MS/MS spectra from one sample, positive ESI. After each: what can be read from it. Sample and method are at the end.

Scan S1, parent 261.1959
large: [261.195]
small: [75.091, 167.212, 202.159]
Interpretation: Likely formula C16H24N2O ([M+H]+, ion C16H25N2O+). tR 6.7 min.
Annotated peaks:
75.091 C3H11N2+
202.159 C14H20N+ loss of C2H5NO
261.195 C16H25N2O+ precursor

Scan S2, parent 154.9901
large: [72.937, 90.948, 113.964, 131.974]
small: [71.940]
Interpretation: Reads as inorganic or metal-containing ion. tR 6.7 min.

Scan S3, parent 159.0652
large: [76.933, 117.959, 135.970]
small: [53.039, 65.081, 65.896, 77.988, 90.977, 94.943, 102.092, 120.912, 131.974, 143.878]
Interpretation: Reads as inorganic or metal-containing ion. tR 6.7 min.

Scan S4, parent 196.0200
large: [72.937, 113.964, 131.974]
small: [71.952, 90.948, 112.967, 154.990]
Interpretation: Reads as inorganic or metal-containing ion. tR 6.8 min.

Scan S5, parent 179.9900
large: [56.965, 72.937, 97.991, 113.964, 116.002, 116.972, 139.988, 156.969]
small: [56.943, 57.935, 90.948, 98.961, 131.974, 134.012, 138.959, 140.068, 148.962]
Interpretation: Reads as inorganic or metal-containing ion. tR 6.8 min.

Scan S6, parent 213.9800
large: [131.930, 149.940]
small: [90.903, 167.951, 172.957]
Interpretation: Reads as inorganic or metal-containing ion. tR 6.8 min.

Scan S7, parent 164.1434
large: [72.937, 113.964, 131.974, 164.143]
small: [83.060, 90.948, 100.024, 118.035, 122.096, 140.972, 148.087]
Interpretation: Reads as inorganic or metal-containing ion. tR 6.9 min.

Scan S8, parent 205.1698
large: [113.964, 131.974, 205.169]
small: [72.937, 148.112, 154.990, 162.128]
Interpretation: Tentative composition C13H21N2+. This spectrum alone may not be enough to confirm it. Some main peaks are unassigned, so the spectrum may be mixed. tR 6.9 min.

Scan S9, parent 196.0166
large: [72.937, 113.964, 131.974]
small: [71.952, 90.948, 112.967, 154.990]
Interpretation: Reads as inorganic or metal-containing ion. tR 6.9 min.

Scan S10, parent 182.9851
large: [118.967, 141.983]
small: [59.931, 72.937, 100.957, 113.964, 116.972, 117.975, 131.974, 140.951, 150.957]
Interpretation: Reads as inorganic or metal-containing ion. tR 7.0 min.

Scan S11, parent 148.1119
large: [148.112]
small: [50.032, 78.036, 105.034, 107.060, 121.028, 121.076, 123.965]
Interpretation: Tentative composition C10H14N+. This scan alone may not settle the call. tR 7.0 min.

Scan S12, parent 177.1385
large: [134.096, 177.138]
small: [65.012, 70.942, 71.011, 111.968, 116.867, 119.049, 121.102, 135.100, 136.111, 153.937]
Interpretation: Likely formula C11H16N2 ([M+H]+, ion C11H17N2+). tR 7.0 min.
Annotated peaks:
134.096 C9H12N+ loss of C2H5N
136.111 C9H14N+ loss of C2H3N
177.138 C11H17N2+ precursor
Ranked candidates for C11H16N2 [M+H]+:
1-(3-Methylphenyl)piperazine, Cc1cccc(N2CCNCC2)c1, p=20%
1-(4-methylphenyl)piperazine, Cc1ccc(N2CCNCC2)cc1, p=5%
Ortho-Methylphenylpiperazine, Cc1ccccc1N1CCNCC1, p=3%
1-methyl-3-phenylpiperazine, CN1CCNC(c2ccccc2)C1, p=3%
something else, p=69%

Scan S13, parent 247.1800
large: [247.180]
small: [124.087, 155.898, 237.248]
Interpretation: Tentative composition C15H23N2O+. This scan alone may not settle the call. tR 7.0 min.

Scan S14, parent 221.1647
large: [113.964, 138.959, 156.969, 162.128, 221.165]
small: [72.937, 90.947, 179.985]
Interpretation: Reads as inorganic or metal-containing ion. tR 7.0 min.

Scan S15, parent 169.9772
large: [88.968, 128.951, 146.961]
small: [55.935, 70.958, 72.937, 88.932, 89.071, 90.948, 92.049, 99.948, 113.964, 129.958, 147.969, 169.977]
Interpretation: Reads as inorganic or metal-containing ion. tR 7.1 min.

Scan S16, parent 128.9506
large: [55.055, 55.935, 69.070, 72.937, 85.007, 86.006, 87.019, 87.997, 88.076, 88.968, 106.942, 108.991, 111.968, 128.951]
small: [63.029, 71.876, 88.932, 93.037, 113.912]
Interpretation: Reads as iron adduct ion (FeC2H3NO2+). tR 7.1 min.

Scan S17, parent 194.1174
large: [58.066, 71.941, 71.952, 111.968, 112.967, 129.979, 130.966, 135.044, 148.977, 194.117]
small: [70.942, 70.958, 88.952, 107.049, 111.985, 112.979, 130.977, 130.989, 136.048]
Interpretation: Likely formula C11H16NO2 ([M]+, ion C11H16NO2+). Some main peaks are unassigned, so the spectrum may be mixed. tR 7.1 min.

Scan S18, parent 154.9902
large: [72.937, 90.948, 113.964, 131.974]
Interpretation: Reads as inorganic or metal-containing ion. tR 7.1 min.

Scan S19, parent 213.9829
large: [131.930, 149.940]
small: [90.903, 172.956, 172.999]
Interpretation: Reads as inorganic or metal-containing ion. tR 7.2 min.

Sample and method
Acquired on: Q Exactive
This injection: run type: blank; method: C18 reversed-phase UHPLC, Q Exactive, positive mode
Dataset: SEED - Rat Cecum
Keywords: SEED, CMI, rat, cecum
